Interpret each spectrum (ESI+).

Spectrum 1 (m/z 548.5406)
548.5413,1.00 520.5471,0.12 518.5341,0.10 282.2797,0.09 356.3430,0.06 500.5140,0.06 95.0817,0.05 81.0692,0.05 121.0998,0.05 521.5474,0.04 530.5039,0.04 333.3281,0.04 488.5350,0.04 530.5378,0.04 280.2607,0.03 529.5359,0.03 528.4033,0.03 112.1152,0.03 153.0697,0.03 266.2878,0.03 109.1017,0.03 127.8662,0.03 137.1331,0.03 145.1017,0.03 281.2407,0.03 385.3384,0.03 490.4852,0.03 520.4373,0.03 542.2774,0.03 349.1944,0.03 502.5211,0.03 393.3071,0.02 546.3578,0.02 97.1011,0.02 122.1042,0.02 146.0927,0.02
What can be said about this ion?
Best ion formula, uncertain: C36H70NO2+. RT 9.4 min.

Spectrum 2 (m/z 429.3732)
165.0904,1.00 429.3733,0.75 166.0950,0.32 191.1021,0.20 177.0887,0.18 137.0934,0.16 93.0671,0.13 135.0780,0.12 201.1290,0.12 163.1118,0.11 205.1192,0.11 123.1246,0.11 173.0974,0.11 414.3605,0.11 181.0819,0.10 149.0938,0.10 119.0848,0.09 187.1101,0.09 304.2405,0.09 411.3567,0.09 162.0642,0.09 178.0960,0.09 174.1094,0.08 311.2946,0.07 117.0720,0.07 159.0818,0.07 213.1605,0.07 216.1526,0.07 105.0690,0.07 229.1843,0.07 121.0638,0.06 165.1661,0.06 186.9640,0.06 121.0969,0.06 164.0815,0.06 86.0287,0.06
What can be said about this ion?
The ion is C29H49O2+. RT 9.4 min.

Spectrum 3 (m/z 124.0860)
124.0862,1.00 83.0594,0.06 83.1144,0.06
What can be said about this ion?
The ion is C6H10N3+. This scan alone may not settle the call. Estimated probability 0.97. RT 9.4 min.
Fragment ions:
  m/z 83.0594 C4H7N2+ (loss of C2H3N)
  m/z 124.0862 C6H10N3+ precursor

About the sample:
Organism: Homo sapiens
MS platform: maXis
This injection: material: feces; method: reverse phase C18, ESI positive, maXis II; clinical group: healthy; extract: methanol-water (1:1)
Study: twin study
